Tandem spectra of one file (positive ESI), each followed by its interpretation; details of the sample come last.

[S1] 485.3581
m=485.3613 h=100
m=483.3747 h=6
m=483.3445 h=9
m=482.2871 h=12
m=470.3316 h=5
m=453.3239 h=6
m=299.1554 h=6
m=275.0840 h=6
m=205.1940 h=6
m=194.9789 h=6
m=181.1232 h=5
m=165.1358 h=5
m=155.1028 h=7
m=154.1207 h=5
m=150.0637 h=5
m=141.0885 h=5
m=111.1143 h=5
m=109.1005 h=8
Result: Ion formula probably C29H50NaO4+. Another ion of the same compound would help confirm this. Observed at 516 s.

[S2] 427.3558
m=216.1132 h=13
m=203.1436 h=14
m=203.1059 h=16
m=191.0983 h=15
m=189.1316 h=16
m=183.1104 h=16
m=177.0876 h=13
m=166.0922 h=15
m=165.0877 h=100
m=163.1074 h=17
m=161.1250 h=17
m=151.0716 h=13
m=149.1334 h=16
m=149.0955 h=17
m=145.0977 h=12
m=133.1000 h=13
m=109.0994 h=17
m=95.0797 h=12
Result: Ion formula probably C29H47O2+. Some main peaks are unassigned, so the spectrum may be mixed. Observed at 517 s.

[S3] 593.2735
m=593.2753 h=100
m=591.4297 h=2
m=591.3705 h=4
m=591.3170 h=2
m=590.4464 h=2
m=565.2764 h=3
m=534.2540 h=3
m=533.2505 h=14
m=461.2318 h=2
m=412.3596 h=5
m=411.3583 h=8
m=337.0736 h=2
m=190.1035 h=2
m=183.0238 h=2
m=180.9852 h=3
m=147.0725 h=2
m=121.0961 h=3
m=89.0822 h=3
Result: Precursor loses C2H4O2 to 533.2505, C5H8O4 to 461.2318. Small ions: 121.0961 C4H13N2O2+. No confident formula. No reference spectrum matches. Observed at 526 s.

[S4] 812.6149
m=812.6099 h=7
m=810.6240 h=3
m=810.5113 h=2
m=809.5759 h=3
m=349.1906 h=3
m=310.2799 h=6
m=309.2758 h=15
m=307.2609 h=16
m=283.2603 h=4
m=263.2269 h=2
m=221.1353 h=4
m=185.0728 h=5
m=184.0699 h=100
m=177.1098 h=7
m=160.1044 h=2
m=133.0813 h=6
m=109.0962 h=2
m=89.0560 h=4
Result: Ion formula probably C46H87NO8P+. Observed at 526 s.

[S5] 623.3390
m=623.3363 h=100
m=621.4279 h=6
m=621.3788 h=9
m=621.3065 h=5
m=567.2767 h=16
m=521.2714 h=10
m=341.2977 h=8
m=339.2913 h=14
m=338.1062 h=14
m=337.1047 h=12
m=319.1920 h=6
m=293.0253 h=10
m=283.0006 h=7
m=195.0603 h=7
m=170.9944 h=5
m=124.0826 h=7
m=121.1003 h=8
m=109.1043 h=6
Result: Precursor loses C4H8 to 567.2767. Small ions: 121.1003 C9H13+. No confident formula. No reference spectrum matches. Observed at 543 s.

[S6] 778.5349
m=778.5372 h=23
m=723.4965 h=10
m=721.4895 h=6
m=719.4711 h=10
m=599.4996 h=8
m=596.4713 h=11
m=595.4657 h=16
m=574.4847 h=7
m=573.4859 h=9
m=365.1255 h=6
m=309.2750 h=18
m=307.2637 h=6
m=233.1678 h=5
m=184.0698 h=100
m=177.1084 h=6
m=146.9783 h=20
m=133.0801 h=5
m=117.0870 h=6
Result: Ion formula C44H77NO8P+; adduct and structure open. Observed at 546 s.

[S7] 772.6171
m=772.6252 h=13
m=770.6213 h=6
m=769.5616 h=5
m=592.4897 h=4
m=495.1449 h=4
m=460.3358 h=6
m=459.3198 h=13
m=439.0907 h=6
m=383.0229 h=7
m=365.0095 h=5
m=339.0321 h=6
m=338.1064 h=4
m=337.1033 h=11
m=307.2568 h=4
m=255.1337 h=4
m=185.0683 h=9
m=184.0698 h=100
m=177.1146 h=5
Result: Ion formula probably C44H87NO7P+. Observed at 558 s.

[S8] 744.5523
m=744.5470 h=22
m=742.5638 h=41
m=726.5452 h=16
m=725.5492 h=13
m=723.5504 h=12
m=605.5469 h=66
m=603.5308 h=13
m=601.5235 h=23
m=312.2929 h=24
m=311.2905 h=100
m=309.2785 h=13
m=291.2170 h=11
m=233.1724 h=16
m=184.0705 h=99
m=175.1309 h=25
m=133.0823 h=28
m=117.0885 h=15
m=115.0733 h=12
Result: Ion formula probably C41H79NO8P+. A better scan would help confirm this. Observed at 559 s.

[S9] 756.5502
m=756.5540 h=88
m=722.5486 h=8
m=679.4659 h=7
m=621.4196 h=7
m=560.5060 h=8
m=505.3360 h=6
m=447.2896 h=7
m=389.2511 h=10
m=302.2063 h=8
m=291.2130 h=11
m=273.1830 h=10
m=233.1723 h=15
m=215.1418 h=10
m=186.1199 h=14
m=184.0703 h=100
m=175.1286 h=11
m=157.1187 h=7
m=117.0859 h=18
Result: Ion formula probably C42H79NO8P+. A better scan would help confirm this. Observed at 560 s.

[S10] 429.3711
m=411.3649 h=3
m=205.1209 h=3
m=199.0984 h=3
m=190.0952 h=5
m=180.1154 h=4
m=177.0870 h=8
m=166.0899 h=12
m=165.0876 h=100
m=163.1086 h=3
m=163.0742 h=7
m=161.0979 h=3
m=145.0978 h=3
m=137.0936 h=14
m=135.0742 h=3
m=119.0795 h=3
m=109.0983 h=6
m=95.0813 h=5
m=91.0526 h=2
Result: Ion formula C29H49O2+; adduct and structure open. A better scan would help confirm this. Some main peaks are unassigned, so the spectrum may be mixed. Observed at 563 s.

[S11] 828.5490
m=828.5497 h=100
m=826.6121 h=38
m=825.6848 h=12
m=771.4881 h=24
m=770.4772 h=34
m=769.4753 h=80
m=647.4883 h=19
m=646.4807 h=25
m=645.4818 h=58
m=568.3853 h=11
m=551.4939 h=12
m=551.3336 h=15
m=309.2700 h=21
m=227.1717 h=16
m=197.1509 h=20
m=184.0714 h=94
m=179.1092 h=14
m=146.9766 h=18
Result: Ion formula probably C46H80NNaO8P+. Observed at 569 s.

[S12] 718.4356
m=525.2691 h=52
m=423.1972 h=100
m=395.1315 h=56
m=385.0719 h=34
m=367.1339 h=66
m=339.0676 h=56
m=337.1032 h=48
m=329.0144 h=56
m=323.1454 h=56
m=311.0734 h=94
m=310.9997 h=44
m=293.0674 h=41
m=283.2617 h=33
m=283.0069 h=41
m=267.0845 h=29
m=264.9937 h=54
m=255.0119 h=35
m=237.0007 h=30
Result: Ion formula probably C36H64NO13+. Another ion of the same compound would help confirm this. Observed at 573 s.

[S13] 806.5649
m=806.5616 h=6 precursor
m=804.5453 h=4
m=749.5002 h=4
m=745.4814 h=2
m=625.5187 h=4 C41H69O4+
m=415.2687 h=5
m=414.2650 h=42
m=413.2650 h=100 C19H42O7P+
m=365.1388 h=2
m=310.2758 h=2
m=309.2791 h=2
m=302.1396 h=2
m=301.1368 h=7
m=284.2649 h=4
m=283.2581 h=12
m=185.0691 h=3
m=184.0698 h=59
m=146.9796 h=4
Result: Ion formula probably C46H81NO8P+. Likely class: Glycerophospholipids. Observed at 582 s.

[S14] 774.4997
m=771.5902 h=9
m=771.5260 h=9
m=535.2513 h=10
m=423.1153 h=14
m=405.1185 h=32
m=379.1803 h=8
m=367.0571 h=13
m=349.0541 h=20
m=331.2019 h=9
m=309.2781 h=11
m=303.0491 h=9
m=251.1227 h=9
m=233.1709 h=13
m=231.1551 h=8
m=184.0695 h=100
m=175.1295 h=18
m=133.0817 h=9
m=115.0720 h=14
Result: Ion formula probably C44H73NO8P+. A better scan would help confirm this. Observed at 583 s.

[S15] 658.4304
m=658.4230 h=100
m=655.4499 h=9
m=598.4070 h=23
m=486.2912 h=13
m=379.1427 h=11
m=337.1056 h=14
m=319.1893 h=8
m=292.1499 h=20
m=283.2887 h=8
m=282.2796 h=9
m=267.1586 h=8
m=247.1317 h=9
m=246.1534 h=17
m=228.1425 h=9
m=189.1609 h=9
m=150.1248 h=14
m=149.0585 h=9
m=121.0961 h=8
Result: Small ions: 121.0961 C4H13N2O2+. No confident formula. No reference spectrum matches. Observed at 583 s.

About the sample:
Sample origin: Homo sapiens
Mass spectrometer: maXis
Study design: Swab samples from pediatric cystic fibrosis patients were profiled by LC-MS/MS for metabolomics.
Clinical group: pediatric cystic fibrosis
Method: maXis LC-MS/MS
Project: Pediatric CF samples
